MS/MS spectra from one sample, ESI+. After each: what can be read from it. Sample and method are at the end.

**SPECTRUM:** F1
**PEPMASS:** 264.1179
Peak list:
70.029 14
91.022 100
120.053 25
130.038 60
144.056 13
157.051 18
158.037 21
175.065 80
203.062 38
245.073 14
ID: By mass alone: 70.029 C3H4NO+. It comes off at 72 s.

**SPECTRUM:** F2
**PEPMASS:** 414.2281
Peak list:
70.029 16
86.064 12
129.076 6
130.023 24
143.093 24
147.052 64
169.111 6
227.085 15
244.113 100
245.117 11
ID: Likely magnesium adduct ion: MgC18H36N3O4S+. (p = 0.63). It comes off at 78 s.

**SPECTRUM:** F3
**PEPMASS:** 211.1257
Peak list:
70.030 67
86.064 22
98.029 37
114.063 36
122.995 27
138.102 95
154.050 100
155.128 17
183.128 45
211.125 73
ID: No annotation. It comes off at 81 s.

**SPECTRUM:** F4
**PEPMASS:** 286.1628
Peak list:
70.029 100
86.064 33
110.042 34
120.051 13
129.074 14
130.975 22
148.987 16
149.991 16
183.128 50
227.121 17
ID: By mass alone: 70.029 C3H4NO+. It comes off at 85 s.

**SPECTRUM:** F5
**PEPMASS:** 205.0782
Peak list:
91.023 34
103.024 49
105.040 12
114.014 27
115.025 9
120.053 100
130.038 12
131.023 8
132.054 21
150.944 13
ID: Mass differences fit C3H9NO2 to 114.014. It comes off at 87 s.

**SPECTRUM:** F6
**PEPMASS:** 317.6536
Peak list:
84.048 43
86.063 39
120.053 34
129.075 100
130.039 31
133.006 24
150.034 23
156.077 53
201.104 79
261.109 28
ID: Unassigned. It comes off at 90 s.

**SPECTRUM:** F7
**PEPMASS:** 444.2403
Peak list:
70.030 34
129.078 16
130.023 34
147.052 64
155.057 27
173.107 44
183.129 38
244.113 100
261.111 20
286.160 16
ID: By mass alone: 173.107 C11H13N2+. It comes off at 93 s.

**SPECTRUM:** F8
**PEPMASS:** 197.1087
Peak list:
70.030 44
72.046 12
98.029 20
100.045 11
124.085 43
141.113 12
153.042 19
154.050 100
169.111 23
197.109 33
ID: Unknown. It comes off at 102 s.

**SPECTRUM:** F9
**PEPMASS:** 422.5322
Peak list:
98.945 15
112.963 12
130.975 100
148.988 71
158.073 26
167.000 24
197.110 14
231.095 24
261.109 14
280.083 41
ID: Reads as inorganic or metal-containing ion. This scan alone may not settle the call. (p = 0.78). It comes off at 104 s.

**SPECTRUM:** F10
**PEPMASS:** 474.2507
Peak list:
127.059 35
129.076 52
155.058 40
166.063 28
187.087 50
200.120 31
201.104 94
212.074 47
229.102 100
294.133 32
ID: No confident match or formula. It comes off at 121 s.

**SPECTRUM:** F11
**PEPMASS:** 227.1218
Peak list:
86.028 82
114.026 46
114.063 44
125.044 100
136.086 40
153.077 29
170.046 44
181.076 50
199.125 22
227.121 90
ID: No annotation. It comes off at 121 s.

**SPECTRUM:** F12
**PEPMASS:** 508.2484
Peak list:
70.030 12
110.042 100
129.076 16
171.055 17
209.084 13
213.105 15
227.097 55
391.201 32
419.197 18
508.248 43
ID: No confident match or formula. It comes off at 135 s.

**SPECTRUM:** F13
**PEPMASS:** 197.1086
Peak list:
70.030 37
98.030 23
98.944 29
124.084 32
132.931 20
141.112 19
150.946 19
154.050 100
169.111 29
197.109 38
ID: No annotation. It comes off at 135 s.

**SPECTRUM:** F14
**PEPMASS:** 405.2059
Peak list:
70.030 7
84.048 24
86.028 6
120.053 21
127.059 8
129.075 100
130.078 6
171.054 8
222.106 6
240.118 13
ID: Likely magnesium adduct ion: MgC14H34N2O8Na+. (p = 0.58). It comes off at 136 s.

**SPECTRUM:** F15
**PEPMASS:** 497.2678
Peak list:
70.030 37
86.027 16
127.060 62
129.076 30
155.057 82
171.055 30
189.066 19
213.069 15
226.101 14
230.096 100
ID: No annotation. It comes off at 139 s.

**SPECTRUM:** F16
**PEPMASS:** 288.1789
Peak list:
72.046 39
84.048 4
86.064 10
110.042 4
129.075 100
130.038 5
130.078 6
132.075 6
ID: Likely magnesium adduct ion: MgC13H28O5+. (p = 0.64). It comes off at 140 s.

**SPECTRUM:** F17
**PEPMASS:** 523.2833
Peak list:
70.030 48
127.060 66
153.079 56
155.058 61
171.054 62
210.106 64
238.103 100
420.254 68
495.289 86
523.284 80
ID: Not annotated. It comes off at 143 s.

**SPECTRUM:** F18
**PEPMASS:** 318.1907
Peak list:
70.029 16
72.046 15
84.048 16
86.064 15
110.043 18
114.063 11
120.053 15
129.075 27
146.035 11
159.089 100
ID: By mass alone: 70.029 C3H4NO+. It comes off at 145 s.

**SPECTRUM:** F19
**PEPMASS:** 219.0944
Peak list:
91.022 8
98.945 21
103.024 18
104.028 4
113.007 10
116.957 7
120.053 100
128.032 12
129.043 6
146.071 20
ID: Mass differences fit C3H9NO2 to 128.032. It comes off at 150 s.

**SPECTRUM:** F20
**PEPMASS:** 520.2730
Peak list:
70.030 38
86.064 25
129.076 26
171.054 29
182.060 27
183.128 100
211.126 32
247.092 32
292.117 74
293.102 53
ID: No annotation. It comes off at 151 s.

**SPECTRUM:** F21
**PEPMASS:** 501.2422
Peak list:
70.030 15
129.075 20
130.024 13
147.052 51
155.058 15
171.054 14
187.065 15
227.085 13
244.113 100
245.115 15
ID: Not annotated. It comes off at 151 s.

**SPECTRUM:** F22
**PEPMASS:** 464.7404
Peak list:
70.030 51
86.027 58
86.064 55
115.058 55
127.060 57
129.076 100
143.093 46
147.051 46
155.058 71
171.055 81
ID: Unknown. It comes off at 152 s.

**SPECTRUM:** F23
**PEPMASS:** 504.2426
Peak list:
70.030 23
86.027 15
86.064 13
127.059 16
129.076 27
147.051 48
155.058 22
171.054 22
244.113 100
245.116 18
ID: No confident match or formula. It comes off at 153 s.

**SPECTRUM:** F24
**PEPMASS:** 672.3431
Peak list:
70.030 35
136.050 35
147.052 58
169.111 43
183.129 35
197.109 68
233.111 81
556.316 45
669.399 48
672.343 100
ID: By mass alone: 136.050 C6H6N3O+. It comes off at 167 s.

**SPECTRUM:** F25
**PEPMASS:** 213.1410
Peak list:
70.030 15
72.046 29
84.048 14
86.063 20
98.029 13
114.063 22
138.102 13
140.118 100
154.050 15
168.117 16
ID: Unassigned. It comes off at 182 s.

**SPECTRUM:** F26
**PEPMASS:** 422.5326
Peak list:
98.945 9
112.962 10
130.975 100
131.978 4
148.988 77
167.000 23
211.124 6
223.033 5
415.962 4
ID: Reads as inorganic or metal-containing ion. (p = 0.80). It comes off at 236 s.

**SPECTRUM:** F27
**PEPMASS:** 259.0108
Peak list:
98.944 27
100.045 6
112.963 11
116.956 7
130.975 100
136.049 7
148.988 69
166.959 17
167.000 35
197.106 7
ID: Reads as inorganic or metal-containing ion. This scan alone may not settle the call. (p = 0.78). It comes off at 262 s.

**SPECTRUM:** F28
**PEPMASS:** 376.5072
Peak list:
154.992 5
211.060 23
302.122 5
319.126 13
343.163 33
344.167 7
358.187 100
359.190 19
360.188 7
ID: Reads as inorganic or metal-containing ion. This scan alone may not settle the call. (p = 0.78). It comes off at 275 s.

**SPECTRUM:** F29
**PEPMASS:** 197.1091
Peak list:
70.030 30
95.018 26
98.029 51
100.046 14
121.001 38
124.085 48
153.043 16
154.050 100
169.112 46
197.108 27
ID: No confident match or formula. It comes off at 275 s.

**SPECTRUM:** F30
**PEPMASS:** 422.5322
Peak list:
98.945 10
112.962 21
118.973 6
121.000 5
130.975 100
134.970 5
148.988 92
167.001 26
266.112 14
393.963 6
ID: Reads as inorganic or metal-containing ion. (p = 0.80). It comes off at 278 s.

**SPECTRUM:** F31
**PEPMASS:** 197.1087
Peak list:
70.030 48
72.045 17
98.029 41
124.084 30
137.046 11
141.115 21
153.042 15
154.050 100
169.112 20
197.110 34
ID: Unassigned. It comes off at 311 s.

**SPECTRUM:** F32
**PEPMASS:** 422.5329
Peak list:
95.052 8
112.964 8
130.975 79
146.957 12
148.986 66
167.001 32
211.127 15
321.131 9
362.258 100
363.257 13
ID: Reads as inorganic or metal-containing ion. This scan alone may not settle the call. (p = 0.78). It comes off at 316 s.

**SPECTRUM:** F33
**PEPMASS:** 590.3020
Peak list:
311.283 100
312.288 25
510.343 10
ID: Mass differences fit SO3 to 510.343. It comes off at 335 s.

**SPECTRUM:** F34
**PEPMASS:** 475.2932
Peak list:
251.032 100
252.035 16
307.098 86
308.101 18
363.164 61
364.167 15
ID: Best ion formula, uncertain: C26H35N8O+. This ion alone may not settle the call. Much of the strong signal is not assigned to this ion. It comes off at 339 s.

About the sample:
Organism: Micrococcus sp.
Acquired on: impact HD
Setting: human skin isolate
Material: culture extract of skin isolate
Extract: SPE HLB, 100% MeOH elution
Medium: TSB
Data set: Human Skin Microbiome Isolates
